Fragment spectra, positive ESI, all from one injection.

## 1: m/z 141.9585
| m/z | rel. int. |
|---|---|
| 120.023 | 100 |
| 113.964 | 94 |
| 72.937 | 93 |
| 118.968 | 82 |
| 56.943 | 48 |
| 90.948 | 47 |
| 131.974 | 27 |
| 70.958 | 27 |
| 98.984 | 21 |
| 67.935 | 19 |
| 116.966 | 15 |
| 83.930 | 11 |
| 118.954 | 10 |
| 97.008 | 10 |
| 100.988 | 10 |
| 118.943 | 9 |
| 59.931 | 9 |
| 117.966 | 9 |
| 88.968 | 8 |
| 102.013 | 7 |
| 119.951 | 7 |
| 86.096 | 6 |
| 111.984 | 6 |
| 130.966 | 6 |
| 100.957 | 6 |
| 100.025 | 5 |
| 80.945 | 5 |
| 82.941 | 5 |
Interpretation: Reads as inorganic or metal-containing ion. Estimated probability 0.80. RT 0.6 min.

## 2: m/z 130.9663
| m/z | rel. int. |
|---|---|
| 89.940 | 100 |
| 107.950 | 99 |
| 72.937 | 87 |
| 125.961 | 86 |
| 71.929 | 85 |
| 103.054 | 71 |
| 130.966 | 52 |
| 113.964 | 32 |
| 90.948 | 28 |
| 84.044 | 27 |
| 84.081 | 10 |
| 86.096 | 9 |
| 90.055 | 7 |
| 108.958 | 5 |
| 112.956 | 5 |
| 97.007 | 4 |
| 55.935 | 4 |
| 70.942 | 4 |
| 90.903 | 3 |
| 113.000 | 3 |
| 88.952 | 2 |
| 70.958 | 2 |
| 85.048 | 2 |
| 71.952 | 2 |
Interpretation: Reads as inorganic or metal-containing ion. Estimated probability 0.80. RT 0.6 min.

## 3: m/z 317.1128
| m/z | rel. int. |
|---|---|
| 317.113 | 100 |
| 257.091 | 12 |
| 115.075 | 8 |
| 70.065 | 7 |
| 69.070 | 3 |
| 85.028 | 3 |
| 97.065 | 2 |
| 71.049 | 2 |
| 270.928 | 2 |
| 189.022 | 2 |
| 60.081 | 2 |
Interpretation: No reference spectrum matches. No confident formula. Losses from the precursor: C2H4O2 to 257.091. Low-mass fragments fit 115.075 C6H11O2+, 97.065 C6H9O+, 85.028 C4H5O2+, 71.049 C4H7O+, 70.065 C4H8N+, 69.070 C5H9+, 60.081 C3H10N+. Often a marker: 85.028 (the acylcarnitine marker), 70.065 (proline immonium); isomers are possible. RT 0.6 min.

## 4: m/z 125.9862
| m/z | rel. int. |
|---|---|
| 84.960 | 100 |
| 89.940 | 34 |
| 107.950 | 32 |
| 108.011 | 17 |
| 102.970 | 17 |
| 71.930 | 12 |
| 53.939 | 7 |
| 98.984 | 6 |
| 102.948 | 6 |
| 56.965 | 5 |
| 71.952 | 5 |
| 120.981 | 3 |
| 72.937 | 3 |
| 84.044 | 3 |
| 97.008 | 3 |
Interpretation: Reads as inorganic or metal-containing ion. Estimated probability 0.80. RT 0.6 min.

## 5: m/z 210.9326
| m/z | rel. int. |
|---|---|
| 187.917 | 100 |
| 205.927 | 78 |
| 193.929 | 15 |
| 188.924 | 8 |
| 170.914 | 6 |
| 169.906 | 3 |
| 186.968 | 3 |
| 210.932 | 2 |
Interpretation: Reads as inorganic or metal-containing ion. Estimated probability 0.80. RT 0.6 min.

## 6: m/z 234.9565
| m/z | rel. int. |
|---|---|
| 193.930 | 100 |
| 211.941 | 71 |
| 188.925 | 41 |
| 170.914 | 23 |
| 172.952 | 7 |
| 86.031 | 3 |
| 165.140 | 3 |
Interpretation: Reads as inorganic or metal-containing ion. Estimated probability 0.80. RT 0.6 min.

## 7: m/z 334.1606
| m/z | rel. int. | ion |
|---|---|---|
| 157.061 | 100 | C6H9N2O3+ |
| 86.096 | 60 | C5H12N+ |
| 203.066 | 59 | C7H11N2O5+ |
| 132.102 | 54 | C6H14NO2+ |
| 175.071 | 47 | C6H11N2O4+ |
| 115.050 | 36 | C4H7N2O2+ |
| 60.045 | 25 | C2H6NO+ |
| 131.081 | 21 | C5H11N2O2+ |
| 247.129 | 14 | C10H19N2O5+ (C3H5NO2 lost) |
| 87.055 | 13 | C3H7N2O+ |
| 201.123 | 13 | C9H17N2O3+ |
| 85.028 | 4 | C4H5O2+ |
| 88.039 | 4 |  |
| 137.059 | 3 |  |
| 229.119 | 3 |  |
| 212.092 | 3 |  |
| 187.108 | 2 |  |
Interpretation: Tentatively Ser-Asp-Leu, CC(C)CC(NC(=O)C(CC(=O)O)NC(=O)C(N)CO)C(=O)O or a related isomer (C13H23N3O7, [M+H]+). Class: Polypeptides. Estimated probability 0.51. RT 0.6 min.
Candidates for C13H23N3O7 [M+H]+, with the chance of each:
- 0.23 Ser-Asp-Leu, CC(C)CC(NC(=O)C(CC(=O)O)NC(=O)C(N)CO)C(=O)O
- 0.08 Ser-Asp-Ile, CCC(C)C(NC(=O)C(CC(=O)O)NC(=O)C(N)CO)C(=O)O
- 0.69 something else

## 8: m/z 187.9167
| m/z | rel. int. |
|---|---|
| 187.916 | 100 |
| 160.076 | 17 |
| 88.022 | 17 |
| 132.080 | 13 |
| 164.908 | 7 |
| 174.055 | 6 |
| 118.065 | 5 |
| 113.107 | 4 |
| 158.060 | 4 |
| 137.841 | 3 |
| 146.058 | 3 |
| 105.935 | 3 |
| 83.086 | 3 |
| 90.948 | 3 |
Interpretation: Reads as inorganic or metal-containing ion. This scan alone may not settle the call. Estimated probability 0.78. RT 0.6 min.

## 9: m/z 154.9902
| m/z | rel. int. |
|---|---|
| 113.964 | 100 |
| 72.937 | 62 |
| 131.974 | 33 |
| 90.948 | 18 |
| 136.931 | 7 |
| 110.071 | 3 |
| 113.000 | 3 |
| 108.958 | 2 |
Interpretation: Reads as inorganic or metal-containing ion. Estimated probability 0.80. RT 0.6 min.

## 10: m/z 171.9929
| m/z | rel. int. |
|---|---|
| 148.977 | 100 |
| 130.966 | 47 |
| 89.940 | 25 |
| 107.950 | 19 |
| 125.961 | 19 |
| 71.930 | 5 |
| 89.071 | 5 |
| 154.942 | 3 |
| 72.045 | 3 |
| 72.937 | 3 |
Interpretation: Reads as inorganic or metal-containing ion. Estimated probability 0.80. RT 0.7 min.

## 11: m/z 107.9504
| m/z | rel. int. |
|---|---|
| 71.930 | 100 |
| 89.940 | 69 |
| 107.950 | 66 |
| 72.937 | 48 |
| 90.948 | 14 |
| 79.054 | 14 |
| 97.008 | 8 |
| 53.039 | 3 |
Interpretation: Reads as inorganic or metal-containing ion. Estimated probability 0.80. RT 0.7 min.

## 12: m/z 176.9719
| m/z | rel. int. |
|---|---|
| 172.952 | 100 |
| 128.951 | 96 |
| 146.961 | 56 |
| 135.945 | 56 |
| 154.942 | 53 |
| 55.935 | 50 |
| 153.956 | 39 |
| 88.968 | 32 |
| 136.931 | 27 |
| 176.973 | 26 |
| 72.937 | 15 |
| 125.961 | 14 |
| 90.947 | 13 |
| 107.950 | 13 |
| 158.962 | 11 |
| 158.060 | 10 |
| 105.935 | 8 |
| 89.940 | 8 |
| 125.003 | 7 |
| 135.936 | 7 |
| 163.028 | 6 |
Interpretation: Likely iron adduct ion: FeC3H7NO4+. This scan alone may not settle the call. Estimated probability 0.92. RT 0.7 min.

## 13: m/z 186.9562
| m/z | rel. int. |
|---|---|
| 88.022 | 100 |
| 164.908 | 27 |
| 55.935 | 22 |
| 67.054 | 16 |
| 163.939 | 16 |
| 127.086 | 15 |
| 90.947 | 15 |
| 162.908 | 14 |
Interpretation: Reads as inorganic or metal-containing ion. This scan alone may not settle the call. Estimated probability 0.78. RT 0.7 min.

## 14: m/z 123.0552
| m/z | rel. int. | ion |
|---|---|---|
| 123.055 | 100 | precursor |
| 80.050 | 13 | C5H6N+ (HNCO lost) |
| 95.049 | 6 |  |
| 96.044 | 5 | C5H6NO+ (HCN lost) |
| 97.007 | 4 |  |
| 100.024 | 2 |  |
| 67.055 | 2 | C5H7+ (CN2O lost) |
| 95.086 | 1 |  |
| 79.054 | 1 |  |
| 87.945 | 1 |  |
| 104.009 | 1 |  |
| 53.039 | 1 | C4H5+ (C2H2N2O lost) |
| 99.003 | 1 |  |
| 81.070 | 1 |  |
| 105.955 | 1 |  |
Interpretation: Tentatively Nicotinamide, NC(=O)c1cccnc1 or a related isomer (C6H6N2O, [M+H]+). Class: Pyridines and derivatives. Estimated probability 0.66. RT 0.8 min.
Candidates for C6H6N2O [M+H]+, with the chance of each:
- 0.40 Nicotinamide, NC(=O)c1cccnc1
- 0.60 something else

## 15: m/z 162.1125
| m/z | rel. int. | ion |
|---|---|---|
| 162.112 | 100 | precursor |
| 84.960 | 34 |  |
| 103.039 | 28 | C4H7O3+ (C3H9N lost) |
| 60.081 | 26 | C3H10N+ |
| 139.982 | 25 |  |
| 102.091 | 7 | C5H12NO+ (C2H4O2 lost) |
| 116.966 | 5 |  |
| 85.028 | 4 | C4H5O2+ (C3H11NO lost) |
| 107.006 | 4 |  |
| 58.005 | 4 |  |
Interpretation: The ion is C7H16NO3+. Estimated probability 1.00. RT 0.8 min.

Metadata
Organism: Mus musculus
Instrument: Q Exactive
Preparation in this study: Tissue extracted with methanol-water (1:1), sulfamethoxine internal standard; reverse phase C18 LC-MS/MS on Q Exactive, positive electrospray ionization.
Run details: method: C18 reverse phase, positive ESI, Q Exactive; sex: female; extract: methanol-water (1:1); material: kidney
Dataset: ABX 3D Mouse Plates 17-21
